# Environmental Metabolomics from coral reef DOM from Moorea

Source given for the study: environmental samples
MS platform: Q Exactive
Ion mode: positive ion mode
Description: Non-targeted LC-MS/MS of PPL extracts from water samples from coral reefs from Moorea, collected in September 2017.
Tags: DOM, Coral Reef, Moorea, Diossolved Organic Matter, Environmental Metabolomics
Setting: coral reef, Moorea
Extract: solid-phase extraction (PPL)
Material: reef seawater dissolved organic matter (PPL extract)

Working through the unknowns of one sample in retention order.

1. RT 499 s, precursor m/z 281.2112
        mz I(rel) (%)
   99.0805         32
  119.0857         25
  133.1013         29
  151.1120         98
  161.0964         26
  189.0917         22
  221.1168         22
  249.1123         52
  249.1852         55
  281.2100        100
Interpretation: Small ions: 151.1120 C10H15O+, 133.1013 C10H13+, 119.0857 C9H11+, 99.0805 C6H11O+.

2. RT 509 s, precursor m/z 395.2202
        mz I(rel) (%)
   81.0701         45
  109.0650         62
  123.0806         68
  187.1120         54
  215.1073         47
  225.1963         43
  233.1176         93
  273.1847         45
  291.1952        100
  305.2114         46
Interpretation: Small ions: 123.0806 C8H11O+, 109.0650 C7H9O+, 81.0701 C6H9+.

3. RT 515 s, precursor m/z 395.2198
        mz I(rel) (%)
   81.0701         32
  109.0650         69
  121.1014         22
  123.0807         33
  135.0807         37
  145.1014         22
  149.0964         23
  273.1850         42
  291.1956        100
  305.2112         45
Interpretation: Small ions: 149.0964 C10H13O+, 145.1014 C11H13+, 135.0807 C9H11O+, 123.0807 C8H11O+, 121.1014 C9H13+, 109.0650 C7H9O+, 81.0701 C6H9+.

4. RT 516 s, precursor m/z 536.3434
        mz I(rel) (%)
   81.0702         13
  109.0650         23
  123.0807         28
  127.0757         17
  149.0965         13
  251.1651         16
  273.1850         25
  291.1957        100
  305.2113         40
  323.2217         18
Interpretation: Small ions: 149.0965 C10H13O+, 127.0757 C7H11O2+, 123.0807 C8H11O+, 109.0650 C7H9O+, 81.0702 C6H9+.

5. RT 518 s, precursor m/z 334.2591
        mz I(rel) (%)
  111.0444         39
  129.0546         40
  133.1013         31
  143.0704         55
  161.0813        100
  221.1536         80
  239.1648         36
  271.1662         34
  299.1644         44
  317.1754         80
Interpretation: Small ions: 161.0813 C7H13O4+, 133.1013 C10H13+, 129.0546 C6H9O3+, 111.0444 C6H7O2+.

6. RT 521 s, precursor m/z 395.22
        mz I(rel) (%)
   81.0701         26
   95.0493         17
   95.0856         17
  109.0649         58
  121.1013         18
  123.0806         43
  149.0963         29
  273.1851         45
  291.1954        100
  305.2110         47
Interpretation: Small ions: 149.0963 C10H13O+, 123.0806 C8H11O+, 121.1013 C9H13+, 109.0649 C7H9O+, 95.0856 C7H11+, 95.0493 C6H7O+, 81.0701 C6H9+.

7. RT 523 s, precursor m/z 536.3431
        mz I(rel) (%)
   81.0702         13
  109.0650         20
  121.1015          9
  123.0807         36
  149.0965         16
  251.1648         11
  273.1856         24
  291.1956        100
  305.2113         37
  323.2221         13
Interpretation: Small ions: 149.0965 C10H13O+, 123.0807 C8H11O+, 121.1015 C9H13+, 109.0650 C7H9O+, 81.0702 C6H9+.

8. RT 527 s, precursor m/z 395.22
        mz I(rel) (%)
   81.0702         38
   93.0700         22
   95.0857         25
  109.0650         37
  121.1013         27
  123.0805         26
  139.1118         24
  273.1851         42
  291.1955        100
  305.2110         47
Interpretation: Small ions: 139.1118 C9H15O+, 123.0805 C8H11O+, 121.1013 C9H13+, 109.0650 C7H9O+, 95.0857 C7H11+, 93.0700 C7H9+, 81.0702 C6H9+.

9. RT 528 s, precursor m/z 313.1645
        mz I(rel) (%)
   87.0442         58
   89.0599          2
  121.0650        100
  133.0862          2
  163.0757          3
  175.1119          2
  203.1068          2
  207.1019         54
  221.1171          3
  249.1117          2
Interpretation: Small ions: 121.0650 C8H9O+, 87.0442 C4H7O2+.

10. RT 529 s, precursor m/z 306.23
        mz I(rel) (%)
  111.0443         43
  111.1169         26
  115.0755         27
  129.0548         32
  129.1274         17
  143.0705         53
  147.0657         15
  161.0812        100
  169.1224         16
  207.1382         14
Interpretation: Small ions: 147.0657 C6H11O4+, 129.1274 C8H17O+, 111.1169 C8H15+.

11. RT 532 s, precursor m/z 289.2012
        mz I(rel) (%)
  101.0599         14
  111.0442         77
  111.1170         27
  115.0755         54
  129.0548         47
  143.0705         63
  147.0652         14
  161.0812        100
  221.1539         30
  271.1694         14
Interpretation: Small ions: 161.0812 C7H13O4+, 147.0652 C6H11O4+, 143.0705 C7H11O3+, 129.0548 C6H9O3+, 115.0755 C6H11O2+, 111.1170 C8H15+, 101.0599 C5H9O2+.

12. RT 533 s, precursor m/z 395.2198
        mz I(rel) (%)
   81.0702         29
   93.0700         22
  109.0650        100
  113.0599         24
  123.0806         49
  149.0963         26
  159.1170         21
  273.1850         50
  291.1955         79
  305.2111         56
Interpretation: Small ions: 159.1170 C12H15+, 149.0963 C10H13O+, 123.0806 C8H11O+, 113.0599 C6H9O2+, 109.0650 C7H9O+, 93.0700 C7H9+, 81.0702 C6H9+.

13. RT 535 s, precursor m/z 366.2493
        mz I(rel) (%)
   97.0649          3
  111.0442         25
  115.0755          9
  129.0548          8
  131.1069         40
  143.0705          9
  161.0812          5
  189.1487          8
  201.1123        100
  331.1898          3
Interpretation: Small ions: 161.0812 C7H13O4+, 143.0705 C7H11O3+, 131.1069 C7H15O2+, 129.0548 C6H9O3+, 115.0755 C6H11O2+, 111.0442 C6H7O2+.

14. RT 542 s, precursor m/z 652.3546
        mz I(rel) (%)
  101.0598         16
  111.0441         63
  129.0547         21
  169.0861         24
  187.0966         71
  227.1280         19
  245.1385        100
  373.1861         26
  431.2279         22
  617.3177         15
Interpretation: Small ions: 129.0547 C6H9O3+, 111.0441 C6H7O2+, 101.0598 C5H9O2+.

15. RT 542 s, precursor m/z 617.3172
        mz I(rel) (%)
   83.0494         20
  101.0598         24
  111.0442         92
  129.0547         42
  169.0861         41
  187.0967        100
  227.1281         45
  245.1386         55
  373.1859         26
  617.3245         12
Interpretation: Small ions: 129.0547 C6H9O3+, 111.0442 C6H7O2+, 101.0598 C5H9O2+, 83.0494 C5H7O+.

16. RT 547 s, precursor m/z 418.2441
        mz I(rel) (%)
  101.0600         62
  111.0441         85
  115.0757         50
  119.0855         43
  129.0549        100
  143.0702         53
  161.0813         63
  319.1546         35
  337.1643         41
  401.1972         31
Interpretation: Small ions: 161.0813 C7H13O4+, 143.0702 C7H11O3+, 129.0549 C6H9O3+, 119.0855 C9H11+, 115.0757 C6H11O2+, 111.0441 C6H7O2+, 101.0600 C5H9O2+.

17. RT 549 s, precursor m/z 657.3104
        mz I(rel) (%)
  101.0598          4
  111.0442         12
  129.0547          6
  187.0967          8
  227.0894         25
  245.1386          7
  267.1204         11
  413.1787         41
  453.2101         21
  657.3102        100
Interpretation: Small ions: 129.0547 C6H9O3+, 111.0442 C6H7O2+, 101.0598 C5H9O2+.

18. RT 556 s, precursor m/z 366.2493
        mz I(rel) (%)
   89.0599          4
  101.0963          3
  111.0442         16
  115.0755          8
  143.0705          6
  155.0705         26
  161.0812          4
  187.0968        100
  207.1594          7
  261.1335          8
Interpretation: Small ions: 155.0705 C8H11O3+, 143.0705 C7H11O3+, 115.0755 C6H11O2+, 111.0442 C6H7O2+.

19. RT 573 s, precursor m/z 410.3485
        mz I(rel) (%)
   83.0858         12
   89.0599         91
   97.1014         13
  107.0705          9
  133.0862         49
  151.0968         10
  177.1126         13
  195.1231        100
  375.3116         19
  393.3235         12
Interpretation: Small ions: 151.0968 C6H15O4+, 133.0862 C6H13O3+, 107.0705 C4H11O3+, 97.1014 C7H13+, 89.0599 C4H9O2+, 83.0858 C6H11+.

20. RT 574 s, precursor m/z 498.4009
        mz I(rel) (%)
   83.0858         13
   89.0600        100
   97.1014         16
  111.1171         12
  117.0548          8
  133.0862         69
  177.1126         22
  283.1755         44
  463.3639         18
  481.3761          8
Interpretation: Small ions: 133.0862 C6H13O3+, 117.0548 C5H9O3+, 111.1171 C8H15+, 97.1014 C7H13+, 89.0600 C4H9O2+, 83.0858 C6H11+.

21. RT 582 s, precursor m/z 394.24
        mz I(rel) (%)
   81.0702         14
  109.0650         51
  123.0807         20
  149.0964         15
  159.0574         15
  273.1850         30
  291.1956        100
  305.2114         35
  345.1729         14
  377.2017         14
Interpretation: Small ions: 149.0964 C10H13O+, 123.0807 C8H11O+, 109.0650 C7H9O+, 81.0702 C6H9+.

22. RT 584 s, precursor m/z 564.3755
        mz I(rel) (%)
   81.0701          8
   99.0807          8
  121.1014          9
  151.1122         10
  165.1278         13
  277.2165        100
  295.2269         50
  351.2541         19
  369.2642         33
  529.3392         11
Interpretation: Small ions: 165.1278 C11H17O+, 151.1122 C10H15O+, 121.1014 C9H13+, 99.0807 C6H11O+, 81.0701 C6H9+.

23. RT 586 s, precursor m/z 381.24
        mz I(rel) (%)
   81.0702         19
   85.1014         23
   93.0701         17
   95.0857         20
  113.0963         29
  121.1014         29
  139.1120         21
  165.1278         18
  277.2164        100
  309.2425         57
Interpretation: Small ions: 165.1278 C11H17O+, 139.1120 C9H15O+, 121.1014 C9H13+, 113.0963 C7H13O+, 95.0857 C7H11+, 93.0701 C7H9+, 85.1014 C6H13+, 81.0702 C6H9+.

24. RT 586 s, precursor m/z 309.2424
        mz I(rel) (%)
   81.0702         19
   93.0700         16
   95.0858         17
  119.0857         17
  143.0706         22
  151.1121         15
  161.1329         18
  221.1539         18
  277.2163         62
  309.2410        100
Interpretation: Small ions: 161.1329 C12H17+, 151.1121 C10H15O+, 143.0706 C7H11O3+, 119.0857 C9H11+, 95.0858 C7H11+, 93.0700 C7H9+, 81.0702 C6H9+.

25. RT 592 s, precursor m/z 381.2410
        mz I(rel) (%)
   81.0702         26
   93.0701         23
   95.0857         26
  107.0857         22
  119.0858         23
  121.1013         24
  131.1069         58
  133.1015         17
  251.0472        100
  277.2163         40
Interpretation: Small ions: 133.1015 C10H13+, 131.1069 C7H15O2+, 121.1013 C9H13+, 119.0858 C9H11+, 107.0857 C8H11+, 95.0857 C7H11+, 93.0701 C7H9+, 81.0702 C6H9+.

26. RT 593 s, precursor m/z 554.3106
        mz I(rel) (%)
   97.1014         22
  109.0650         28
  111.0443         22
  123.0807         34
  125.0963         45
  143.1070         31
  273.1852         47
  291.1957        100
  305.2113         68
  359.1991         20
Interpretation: Small ions: 143.1070 C8H15O2+, 125.0963 C8H13O+, 123.0807 C8H11O+, 111.0443 C6H7O2+, 109.0650 C7H9O+, 97.1014 C7H13+.

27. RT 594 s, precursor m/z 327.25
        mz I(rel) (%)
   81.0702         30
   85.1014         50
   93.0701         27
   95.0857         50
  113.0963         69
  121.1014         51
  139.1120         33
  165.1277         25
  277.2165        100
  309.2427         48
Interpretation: Small ions: 121.1014 C9H13+, 113.0963 C7H13O+, 95.0857 C7H11+, 93.0701 C7H9+, 85.1014 C6H13+, 81.0702 C6H9+.

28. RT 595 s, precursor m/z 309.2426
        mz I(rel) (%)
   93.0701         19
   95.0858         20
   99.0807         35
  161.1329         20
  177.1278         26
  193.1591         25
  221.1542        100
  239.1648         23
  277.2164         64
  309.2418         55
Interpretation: Small ions: 161.1329 C12H17+, 99.0807 C6H11O+, 95.0858 C7H11+, 93.0701 C7H9+.

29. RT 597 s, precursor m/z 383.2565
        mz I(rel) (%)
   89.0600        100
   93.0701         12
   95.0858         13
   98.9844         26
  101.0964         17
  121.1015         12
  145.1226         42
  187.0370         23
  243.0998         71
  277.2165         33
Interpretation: Small ions: 145.1226 C8H17O2+, 121.1015 C9H13+, 101.0964 C6H13O+, 95.0858 C7H11+, 93.0701 C7H9+, 89.0600 C4H9O2+.

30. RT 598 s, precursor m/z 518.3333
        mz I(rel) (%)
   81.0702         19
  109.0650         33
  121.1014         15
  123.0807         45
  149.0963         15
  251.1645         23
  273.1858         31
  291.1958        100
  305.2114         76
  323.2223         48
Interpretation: Small ions: 149.0963 C10H13O+, 123.0807 C8H11O+, 121.1014 C9H13+, 109.0650 C7H9O+, 81.0702 C6H9+.

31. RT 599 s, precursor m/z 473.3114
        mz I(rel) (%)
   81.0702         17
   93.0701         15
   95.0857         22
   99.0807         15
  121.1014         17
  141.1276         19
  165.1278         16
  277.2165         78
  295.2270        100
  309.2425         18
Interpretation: Small ions: 165.1278 C11H17O+, 141.1276 C9H17O+, 121.1014 C9H13+, 99.0807 C6H11O+, 95.0857 C7H11+, 93.0701 C7H9+, 81.0702 C6H9+.

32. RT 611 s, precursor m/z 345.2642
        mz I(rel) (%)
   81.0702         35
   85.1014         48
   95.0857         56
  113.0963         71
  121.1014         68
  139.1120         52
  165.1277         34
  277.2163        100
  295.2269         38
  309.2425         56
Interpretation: Small ions: 139.1120 C9H15O+, 121.1014 C9H13+, 113.0963 C7H13O+, 95.0857 C7H11+, 85.1014 C6H13+, 81.0702 C6H9+.

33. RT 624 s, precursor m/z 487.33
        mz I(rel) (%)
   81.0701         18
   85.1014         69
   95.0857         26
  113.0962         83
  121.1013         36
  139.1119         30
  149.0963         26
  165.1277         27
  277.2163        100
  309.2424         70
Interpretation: Small ions: 165.1277 C11H17O+, 149.0963 C10H13O+, 139.1119 C9H15O+, 121.1013 C9H13+, 113.0962 C7H13O+, 95.0857 C7H11+, 85.1014 C6H13+, 81.0701 C6H9+.

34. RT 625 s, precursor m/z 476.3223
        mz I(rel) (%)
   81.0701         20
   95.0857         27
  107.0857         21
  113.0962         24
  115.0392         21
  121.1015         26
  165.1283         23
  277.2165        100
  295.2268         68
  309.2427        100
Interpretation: Small ions: 121.1015 C9H13+, 115.0392 C5H7O3+, 113.0962 C7H13O+, 107.0857 C8H11+, 95.0857 C7H11+, 81.0701 C6H9+.
